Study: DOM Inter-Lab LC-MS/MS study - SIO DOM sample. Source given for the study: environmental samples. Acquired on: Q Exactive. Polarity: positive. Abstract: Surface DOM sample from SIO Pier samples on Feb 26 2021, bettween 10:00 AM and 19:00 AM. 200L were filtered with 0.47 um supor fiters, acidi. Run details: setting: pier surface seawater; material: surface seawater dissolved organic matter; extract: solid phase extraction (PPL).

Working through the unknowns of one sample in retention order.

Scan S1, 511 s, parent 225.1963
81.0702	5	C6H9+
83.0857	6	C6H11+
95.0857	6	C7H11+
100.1122	34	C6H14N+
107.0858	6	C8H11+
109.1014	4	C8H13+
121.1012	4	C9H13+
143.1182	5	C7H15N2O+
147.1168	4	C11H15+
165.0703	7
183.0915	4
197.1537	4
207.1380	6
225.1966	100	precursor
Annotation: [M+H]+ of C13H24N2O; a weak lead is Dicyclohexylurea, O=C(NC1CCCCC1)NC1CCCCC1 or something close to it. Estimated probability 0.54.

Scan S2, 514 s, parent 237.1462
81.0700	7	C6H9+
95.0856	7	C7H11+
107.0858	9	C8H11+
121.1013	8	C9H13+
123.0807	8	C8H11O+
125.0961	7	C8H13O+
137.0964	14	C9H13O+
159.1179	9	C12H15+
161.0963	7
172.9778	10
177.1290	10
179.1069	41
219.1384	12
237.1468	100	precursor
Annotation: Likely formula C12H22O3 ([M+Na]+, ion C12H22NaO3+). Another ion of the same compound would help confirm this. Estimated probability 0.83.

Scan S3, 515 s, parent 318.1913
81.0702	19	C6H9+
95.0493	48	C6H7O+
95.0857	35	C7H11+
97.0649	72	C6H9O+
99.0441	35	C5H7O2+
101.0598	26	C5H9O2+
109.0649	25	C7H9O+
109.1014	20	C8H13+
111.0805	30	C7H11O+
113.0599	100	C6H9O2+
121.1013	31	C9H13+
123.0806	36	C8H11O+
265.2167	23
283.1925	20
Annotation: Likely formula C15H24O6 ([M+NH4]+, ion C15H28NO6+). Estimated probability 0.81.

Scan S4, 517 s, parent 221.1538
90.9768	88
93.0701	25	C7H9+
95.0857	13	C7H11+
107.0858	15	C8H11+
119.0856	21	C9H11+
121.1013	13	C9H13+
123.0808	23	C8H11O+
161.0963	15	C11H13O+
161.1329	28	C12H17+
175.1485	25	C13H19+
179.1432	12	C12H19O+
185.1325	14	C14H17+
203.1436	33	C14H19O+
221.1537	100	precursor
Annotation: Ion formula C14H21O2+; adduct and structure open. Estimated probability 1.00.

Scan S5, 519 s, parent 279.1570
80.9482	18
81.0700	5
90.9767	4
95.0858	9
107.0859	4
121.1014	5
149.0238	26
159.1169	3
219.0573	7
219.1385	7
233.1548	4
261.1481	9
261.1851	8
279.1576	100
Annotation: Ion formula C14H24NaO4+; adduct and structure open. Another ion of the same compound would help confirm this.

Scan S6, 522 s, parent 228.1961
81.0702	3
83.0858	2
95.0857	6	C7H11+
99.0442	40	C5H7O2+
109.1013	4	C8H13+
130.1592	100	C8H20N+
175.1484	5	C13H19+
184.0995	2
185.1032	7
193.1589	3
228.1963	25	precursor
Annotation: Likely formula C13H25NO2 ([M+H]+, ion C13H26NO2+). Estimated probability 0.89.
Candidates for C13H25NO2 [M+H]+, with the chance of each: N-octyl-4-oxopentanamide, CCCCCCCCNC(=O)CCC(C)=O (0.35) | other (0.65)

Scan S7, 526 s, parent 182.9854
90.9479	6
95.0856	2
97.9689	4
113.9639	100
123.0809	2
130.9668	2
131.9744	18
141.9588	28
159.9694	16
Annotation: Reads as inorganic or metal-containing ion. Estimated probability 0.80.

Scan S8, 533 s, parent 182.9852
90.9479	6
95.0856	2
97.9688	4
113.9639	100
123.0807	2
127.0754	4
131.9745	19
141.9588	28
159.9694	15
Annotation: Reads as inorganic or metal-containing ion. Estimated probability 0.80.
